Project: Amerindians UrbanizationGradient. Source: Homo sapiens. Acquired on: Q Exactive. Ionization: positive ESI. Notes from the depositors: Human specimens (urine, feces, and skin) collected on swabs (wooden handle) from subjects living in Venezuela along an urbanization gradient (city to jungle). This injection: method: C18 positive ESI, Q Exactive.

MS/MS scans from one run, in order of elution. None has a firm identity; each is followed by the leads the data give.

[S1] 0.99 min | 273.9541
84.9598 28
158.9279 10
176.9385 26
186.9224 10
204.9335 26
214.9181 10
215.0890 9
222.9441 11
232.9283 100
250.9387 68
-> Reads as inorganic or metal-containing ion. (p = 0.80)

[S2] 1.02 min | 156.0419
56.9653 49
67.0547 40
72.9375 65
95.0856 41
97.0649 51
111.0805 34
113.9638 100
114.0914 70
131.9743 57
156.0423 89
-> The ion is C8H7NNaO+. Another ion of the same compound would help confirm this. Much of the strong signal is not assigned to this ion.

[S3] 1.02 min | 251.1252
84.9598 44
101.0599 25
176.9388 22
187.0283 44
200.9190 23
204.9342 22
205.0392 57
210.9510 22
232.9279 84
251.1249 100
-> The ion is C12H20NaO4+. Another ion of the same compound would help confirm this. Much of the strong signal is not assigned to this ion.

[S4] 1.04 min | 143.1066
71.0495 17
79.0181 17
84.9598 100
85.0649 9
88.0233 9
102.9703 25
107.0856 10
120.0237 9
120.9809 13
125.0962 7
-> The ion is C8H15O2+. Much of the strong signal is not assigned to this ion.

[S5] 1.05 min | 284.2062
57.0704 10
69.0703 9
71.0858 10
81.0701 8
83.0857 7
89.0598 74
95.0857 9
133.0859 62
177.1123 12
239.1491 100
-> Tentatively 3,6,9,12,15-Pentaoxaheptadecan-1-ol, CCOCCOCCOCCOCCOCCO (C12H26O6, [M+NH4]+). Class: Organooxygen compounds. (p = 0.51).
Structure candidates for C12H26O6 [M+NH4]+, most likely first: 3,6,9,12,15-Pentaoxaheptadecan-1-ol, CCOCCOCCOCCOCCOCCO, p=51% | not listed, p=49%
Peaks: m/z 57.0704 C4H9+ | m/z 69.0703 C5H9+ | m/z 71.0858 C5H11+ | m/z 81.0701 C6H9+ | m/z 83.0857 C6H11+ | m/z 89.0598 C4H9O2+ | m/z 95.0857 C7H11+ | m/z 133.0859 C6H13O3+ | m/z 239.1491 C10H23O6+ loss of C2H7N

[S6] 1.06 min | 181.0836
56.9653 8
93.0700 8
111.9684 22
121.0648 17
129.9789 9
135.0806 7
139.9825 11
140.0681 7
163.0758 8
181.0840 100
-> Best ion formula, uncertain: C8H14NaO3+. The call may need more than this one scan.

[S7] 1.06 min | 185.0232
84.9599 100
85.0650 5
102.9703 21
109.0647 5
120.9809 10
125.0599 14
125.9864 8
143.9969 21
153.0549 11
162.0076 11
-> Reads as calcium adduct ion (CaC5H9N2O3+). A better scan would help confirm this. (p = 0.91)

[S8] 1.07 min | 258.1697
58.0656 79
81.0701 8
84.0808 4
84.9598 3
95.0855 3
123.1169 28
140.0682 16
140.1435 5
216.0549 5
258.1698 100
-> Ion C13H24NO4+, likely [M+H]+ of C13H23NO4; structure open. (p = 0.87).
Structure candidates for C13H23NO4 [M+H]+, most likely first: 4-oxo-4-(2,2,6,6-tetramethylpiperidin-4-yl)oxybutanoic acid, CC1(C)CC(OC(=O)CCC(=O)O)CC(C)(C)N1, p=45% | COC(=O)CC(=O)OC1CC(C)(C)NC(C)(C)C1, p=8% | not listed, p=47%
Peaks: m/z 58.0656 C3H8N+ | m/z 81.0701 C6H9+ | m/z 84.0808 C5H10N+ | m/z 123.1169 C9H15+ | m/z 140.1435 C9H18N+ | m/z 258.1698 C13H24NO4+ (precursor)

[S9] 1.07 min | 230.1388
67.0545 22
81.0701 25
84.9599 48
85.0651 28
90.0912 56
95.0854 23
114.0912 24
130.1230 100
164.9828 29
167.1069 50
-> Ion C11H20NO4+, likely [M+H]+ of C11H19NO4; structure open. (p = 0.81).
Peaks: m/z 67.0545 C5H7+ | m/z 81.0701 C6H9+ | m/z 85.0651 C5H9O+ | m/z 90.0912 C4H12NO+ | m/z 95.0854 C7H11+ | m/z 114.0912 C6H12NO+ | m/z 130.1230 C7H16NO+ | m/z 167.1069 C10H15O2+ loss of CH5NO2

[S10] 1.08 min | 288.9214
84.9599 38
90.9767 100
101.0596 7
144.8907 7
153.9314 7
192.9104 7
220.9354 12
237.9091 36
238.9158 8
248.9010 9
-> Reads as inorganic or metal-containing ion. (p = 0.80)

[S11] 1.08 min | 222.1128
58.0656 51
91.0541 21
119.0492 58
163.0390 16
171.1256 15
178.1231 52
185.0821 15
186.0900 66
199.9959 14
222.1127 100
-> Best ion formula, uncertain: C12H16NO3+. (p = 0.84).
Structure candidates for C12H16NO3 [M]+, most likely first: C[N+](C)(C)CC(=O)c1ccc(C(=O)O)cc1 (in silico), p=12% | C[N+](C)(C)C(C(=O)O)C(=O)c1ccccc1 (in silico), p=8% | not listed, p=80%
Peaks: m/z 58.0656 C3H8N+ | m/z 91.0541 C7H7+ | m/z 119.0492 C8H7O+ | m/z 163.0390 C9H7O3+ loss of C3H9N | m/z 178.1231 C11H16NO+ loss of CO2 | m/z 222.1127 C12H16NO3+ (precursor)

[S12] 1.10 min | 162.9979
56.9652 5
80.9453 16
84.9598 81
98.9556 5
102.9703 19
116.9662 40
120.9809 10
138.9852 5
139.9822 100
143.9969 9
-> Reads as inorganic or metal-containing ion. A better scan would help confirm this. (p = 0.78)

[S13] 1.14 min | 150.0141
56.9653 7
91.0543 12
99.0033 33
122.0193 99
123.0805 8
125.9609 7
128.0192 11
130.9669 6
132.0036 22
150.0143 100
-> Losses from the precursor: H2O to 132.0036, CO to 122.0193.

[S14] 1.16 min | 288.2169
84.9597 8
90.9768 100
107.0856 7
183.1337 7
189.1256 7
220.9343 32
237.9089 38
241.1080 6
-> Reads as inorganic or metal-containing ion. (p = 0.80)

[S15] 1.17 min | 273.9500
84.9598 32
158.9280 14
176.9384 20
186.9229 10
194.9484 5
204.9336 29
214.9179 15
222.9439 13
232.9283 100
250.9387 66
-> Reads as inorganic or metal-containing ion. (p = 0.80)

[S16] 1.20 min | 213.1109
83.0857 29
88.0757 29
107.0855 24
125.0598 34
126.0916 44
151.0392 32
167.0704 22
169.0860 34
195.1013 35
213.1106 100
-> Ion C11H17O4+, likely [M+H]+ of C11H16O4; structure open. A better scan would help confirm this. (p = 0.72).
Peaks: m/z 83.0857 C6H11+ | m/z 107.0855 C8H11+ | m/z 125.0598 C7H9O2+ loss of C4H8O2 | m/z 151.0392 C8H7O3+ loss of C3H10O | m/z 167.0704 C9H11O3+ loss of C2H6O | m/z 169.0860 C9H13O3+ loss of C2H4O | m/z 195.1013 C11H15O3+ loss of H2O | m/z 213.1106 C11H17O4+ (precursor)

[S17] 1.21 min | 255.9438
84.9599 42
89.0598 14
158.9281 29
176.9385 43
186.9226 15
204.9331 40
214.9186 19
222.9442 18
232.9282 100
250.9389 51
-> Reads as inorganic or metal-containing ion. (p = 0.80)

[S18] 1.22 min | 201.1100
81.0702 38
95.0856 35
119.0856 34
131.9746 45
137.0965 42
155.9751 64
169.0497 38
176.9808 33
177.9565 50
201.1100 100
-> No confident match or formula.

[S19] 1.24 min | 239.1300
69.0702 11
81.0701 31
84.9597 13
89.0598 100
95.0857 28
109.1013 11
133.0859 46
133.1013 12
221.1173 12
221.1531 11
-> By mass alone: 133.1013 C10H13+, 109.1013 C8H13+, 95.0857 C7H11+, 89.0598 C4H9O2+, 81.0701 C6H9+, 69.0702 C5H9+.

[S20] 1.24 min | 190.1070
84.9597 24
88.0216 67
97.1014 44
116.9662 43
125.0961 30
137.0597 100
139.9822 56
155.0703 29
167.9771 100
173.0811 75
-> Ion C8H16NO4+, likely [M+NH4]+ of C8H12O4; structure open.

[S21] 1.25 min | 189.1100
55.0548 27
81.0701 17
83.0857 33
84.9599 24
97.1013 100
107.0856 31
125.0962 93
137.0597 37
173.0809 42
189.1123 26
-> Ion C9H17O4+, likely [M+H]+ of C9H16O4; structure open. (p = 0.85).
Peaks: m/z 55.0548 C4H7+ | m/z 81.0701 C6H9+ | m/z 83.0857 C6H11+ | m/z 97.1013 C7H13+ loss of C2H4O4 | m/z 107.0856 C8H11+ loss of CH6O4 | m/z 125.0962 C8H13O+ loss of CH2O2 + H2O | m/z 137.0597 C8H9O2+ loss of CH8O2 | m/z 173.0809 C8H13O4+ loss of CH4 | m/z 189.1123 C9H17O4+ (precursor)

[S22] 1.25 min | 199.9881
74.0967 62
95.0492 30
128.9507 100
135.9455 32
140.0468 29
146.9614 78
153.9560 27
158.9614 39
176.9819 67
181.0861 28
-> Reads as iron adduct ion (FeC5H8N2O3+). A better scan would help confirm this. (p = 0.91)

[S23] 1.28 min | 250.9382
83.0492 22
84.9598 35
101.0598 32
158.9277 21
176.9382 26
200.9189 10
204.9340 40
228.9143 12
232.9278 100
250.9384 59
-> Best ion formula, uncertain: C4H5NaO7PS+. (p = 0.57).
Peaks: m/z 158.9277 C2HNaO3PS+ loss of C2H4O4 | m/z 176.9382 C2H3NaO4PS+ loss of C2H2O3 | m/z 204.9340 C3H3NaO5PS+ loss of CH2O2 | m/z 232.9278 C4H3NaO6PS+ loss of H2O | m/z 250.9384 C4H5NaO7PS+ (precursor)

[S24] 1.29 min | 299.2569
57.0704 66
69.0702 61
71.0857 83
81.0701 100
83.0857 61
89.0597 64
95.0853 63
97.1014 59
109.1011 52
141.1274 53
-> Ion C18H35O3+, likely [M+H]+ of C18H34O3; structure open. Class: Fatty Acyls. (p = 0.80).
Structure candidates for C18H34O3 [M+H]+, most likely first: 9-Oxooctadecanoic acid, CCCCCCCCCC(=O)CCCCCCCC(=O)O, p=46% | 10-Oxooctadecanoic acid, CCCCCCCCC(=O)CCCCCCCCC(=O)O, p=5% | FA 18:1+1O, CCCCCCCCC1OC1CCCCCCCC(=O)O, p=4% | not listed, p=45%
Peaks: m/z 57.0704 C4H9+ | m/z 69.0702 C5H9+ | m/z 71.0857 C5H11+ | m/z 81.0701 C6H9+ | m/z 83.0857 C6H11+ | m/z 95.0853 C7H11+ | m/z 97.1014 C7H13+ | m/z 109.1011 C8H13+ | m/z 141.1274 C9H17O+

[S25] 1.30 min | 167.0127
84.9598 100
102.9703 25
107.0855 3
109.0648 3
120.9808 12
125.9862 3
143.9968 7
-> Reads as inorganic or metal-containing ion. (p = 0.80)

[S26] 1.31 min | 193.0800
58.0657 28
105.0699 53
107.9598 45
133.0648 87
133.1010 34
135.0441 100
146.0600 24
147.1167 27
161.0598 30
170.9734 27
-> By mass alone: 133.1010 C10H13+, 105.0699 C8H9+.

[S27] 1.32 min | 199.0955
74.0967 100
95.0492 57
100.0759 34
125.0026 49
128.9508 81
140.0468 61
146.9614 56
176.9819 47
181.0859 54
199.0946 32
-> The ion is C10H15O4+. A better scan would help confirm this. Much of the strong signal is not assigned to this ion.

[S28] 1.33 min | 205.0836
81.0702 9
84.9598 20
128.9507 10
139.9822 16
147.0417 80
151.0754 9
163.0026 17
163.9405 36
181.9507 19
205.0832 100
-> Best ion formula, uncertain: C10H14NaO3+.

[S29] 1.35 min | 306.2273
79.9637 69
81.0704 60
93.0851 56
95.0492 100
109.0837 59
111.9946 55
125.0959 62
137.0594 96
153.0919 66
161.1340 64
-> Ion C15H32NO5+, likely [M+NH4]+ of C15H28O5; structure open. A better scan would help confirm this. (p = 0.78).
Peaks: m/z 81.0704 C6H9+ | m/z 95.0492 C6H7O+ | m/z 125.0959 C8H13O+ | m/z 137.0594 C8H9O2+ | m/z 153.0919 C9H13O2+

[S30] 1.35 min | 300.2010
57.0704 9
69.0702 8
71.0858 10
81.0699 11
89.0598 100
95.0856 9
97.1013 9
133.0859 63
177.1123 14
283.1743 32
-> [M+NH4]+ of C12H26O7, probably Hexaethylene glycol, OCCOCCOCCOCCOCCOCCO. Class: Organooxygen compounds. (p = 0.88).
Structure candidates for C12H26O7 [M+NH4]+, most likely first: Hexaethylene glycol, OCCOCCOCCOCCOCCOCCO, p=88% | not listed, p=12%
Peaks: m/z 57.0704 C4H9+ | m/z 69.0702 C5H9+ | m/z 71.0858 C5H11+ | m/z 81.0699 C6H9+ | m/z 89.0598 C4H9O2+ from *CCOCCO | m/z 95.0856 C7H11+ | m/z 97.1013 C7H13+ | m/z 133.0859 C6H13O3+ from *CCOCCOCCO | m/z 283.1743 C12H27O7+ loss of NH3

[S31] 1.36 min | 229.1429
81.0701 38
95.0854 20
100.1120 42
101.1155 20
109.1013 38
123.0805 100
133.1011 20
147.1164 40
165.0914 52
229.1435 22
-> By mass alone: 109.1013 C8H13+, 100.1120 C6H14N+, 95.0854 C7H11+, 81.0701 C6H9+.

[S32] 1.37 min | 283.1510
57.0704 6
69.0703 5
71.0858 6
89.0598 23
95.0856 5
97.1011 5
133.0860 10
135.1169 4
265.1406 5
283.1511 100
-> Best ion formula, uncertain: C13H24NaO5+. A better scan would help confirm this. (p = 0.75).
Peaks: m/z 57.0704 C4H9+ | m/z 69.0703 C5H9+ | m/z 71.0858 C5H11+ | m/z 89.0598 C4H9O2+ | m/z 95.0856 C7H11+ | m/z 97.1011 C7H13+ | m/z 133.0860 C6H13O3+ | m/z 135.1169 C10H15+ | m/z 265.1406 C13H22NaO4+ loss of H2O | m/z 283.1511 C13H24NaO5+ (precursor)

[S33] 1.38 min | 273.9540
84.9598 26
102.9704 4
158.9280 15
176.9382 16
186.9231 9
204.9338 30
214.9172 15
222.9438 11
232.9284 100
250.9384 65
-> Reads as inorganic or metal-containing ion. (p = 0.80)

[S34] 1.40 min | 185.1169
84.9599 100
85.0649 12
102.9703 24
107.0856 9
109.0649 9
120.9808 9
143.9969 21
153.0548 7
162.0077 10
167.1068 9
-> Ion C10H17O3+, likely [M+H]+ of C10H16O3; structure open. Much of the strong signal is not assigned to this ion.
